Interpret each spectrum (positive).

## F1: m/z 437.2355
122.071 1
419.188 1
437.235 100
Tentative composition C18H38NaO10+. Another ion of the same compound would help confirm this. tR 312 s.

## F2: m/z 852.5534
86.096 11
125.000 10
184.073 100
Likely the lipid PC 42:10;O (C50H80NO9P, [M+H-H2O]+). A better scan would help confirm this. tR 1320 s.
Annotated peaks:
  86.096 = C5H12N+
  125.000 = C2H6O4P+
  184.073 = C5H15NO4P+

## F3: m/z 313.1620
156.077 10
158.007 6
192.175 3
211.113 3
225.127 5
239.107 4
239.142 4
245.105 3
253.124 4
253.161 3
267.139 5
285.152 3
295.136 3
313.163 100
Low-mass fragments fit 156.077 C6H10N3O2+. tR 514 s.

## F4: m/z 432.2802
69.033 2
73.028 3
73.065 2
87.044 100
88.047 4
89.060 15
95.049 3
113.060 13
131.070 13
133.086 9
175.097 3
[M+NH4]+ of C18H38O10; probably Nonaethylene glycol, OCCOCCOCCOCCOCCOCCOCCOCCOCCO or a near isomer. Likely class: Organooxygen compounds. tR 412 s.
Chance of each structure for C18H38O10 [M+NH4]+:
  Nonaethylene glycol, OCCOCCOCCOCCOCCOCCOCCOCCOCCO: 39%
  something else: 61%
Annotated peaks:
  87.044 = C4H7O2+
  89.060 = C4H9O2+
  113.060 = C6H9O2+
  131.070 = C6H11O3+
  133.086 = C6H13O3+

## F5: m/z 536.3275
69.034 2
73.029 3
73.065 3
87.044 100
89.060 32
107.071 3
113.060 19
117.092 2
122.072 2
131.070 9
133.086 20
Ion C22H50NO13+, likely [M+NH4]+ of C22H46O13; structure open. Likely class: Organooxygen compounds. tR 366 s.
Annotated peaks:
  87.044 = C4H7O2+
  89.060 = C4H9O2+
  113.060 = C6H9O2+
  131.070 = C6H11O3+
  133.086 = C6H13O3+

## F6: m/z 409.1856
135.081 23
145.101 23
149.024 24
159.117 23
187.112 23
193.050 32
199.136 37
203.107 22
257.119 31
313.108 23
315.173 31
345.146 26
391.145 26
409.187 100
Tentative composition C21H29O8+. tR 527 s.

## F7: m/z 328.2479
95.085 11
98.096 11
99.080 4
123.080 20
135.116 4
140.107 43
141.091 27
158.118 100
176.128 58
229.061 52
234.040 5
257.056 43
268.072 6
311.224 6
[M+H]+ of C18H33NO4; probably CC(C)CC1NC(=O)CCCCCCCC(C)OC(=O)CC1O or a near isomer. tR 658 s.
Chance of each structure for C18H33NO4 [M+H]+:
  CC(C)CC1NC(=O)CCCCCCCC(C)OC(=O)CC1O: 30%
  something else: 70%
Annotated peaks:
  95.085 = C7H11+
  98.096 = C6H12N+
  99.080 = C6H11O+
  123.080 = C8H11O+
  135.116 = C10H15+
  140.107 = C8H14NO+
  141.091 = C8H13O2+
  158.118 = C8H16NO2+
  176.128 = C8H18NO3+

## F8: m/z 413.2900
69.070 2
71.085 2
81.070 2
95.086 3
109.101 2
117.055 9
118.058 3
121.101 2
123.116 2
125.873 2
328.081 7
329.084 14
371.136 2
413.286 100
Low-mass fragments fit 121.101 C9H13+, 117.055 C5H9O3+, 109.101 C8H13+, 95.086 C7H11+, 81.070 C6H9+, 71.085 C5H11+, 69.070 C5H9+. tR 1245 s.

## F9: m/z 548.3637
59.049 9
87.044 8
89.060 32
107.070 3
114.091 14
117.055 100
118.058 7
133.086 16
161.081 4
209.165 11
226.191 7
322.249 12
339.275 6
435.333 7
Tentative composition C24H54NO12+. The call may need more than this one scan. tR 462 s.
Annotated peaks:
  59.049 = C3H7O+
  87.044 = C4H7O2+
  89.060 = C4H9O2+
  117.055 = C5H9O3+
  133.086 = C6H13O3+
  161.081 = C7H13O4+
  435.333 = C23H47O7+

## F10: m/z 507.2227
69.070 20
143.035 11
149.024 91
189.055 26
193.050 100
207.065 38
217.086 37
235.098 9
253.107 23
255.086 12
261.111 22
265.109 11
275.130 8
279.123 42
Tentative composition C26H35O10+. tR 908 s.
Annotated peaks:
  69.070 = C5H9+
  143.035 = C6H7O4+
  149.024 = C8H5O3+
  189.055 = C11H9O3+
  193.050 = C10H9O4+
  207.065 = C11H11O4+
  217.086 = C13H13O3+
  253.107 = C13H17O5+
  255.086 = C12H15O6+
  261.111 = C15H17O4+
  279.123 = C15H19O5+

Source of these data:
Source given for the study: environmental samples
MS platform: Q Exactive
Preparation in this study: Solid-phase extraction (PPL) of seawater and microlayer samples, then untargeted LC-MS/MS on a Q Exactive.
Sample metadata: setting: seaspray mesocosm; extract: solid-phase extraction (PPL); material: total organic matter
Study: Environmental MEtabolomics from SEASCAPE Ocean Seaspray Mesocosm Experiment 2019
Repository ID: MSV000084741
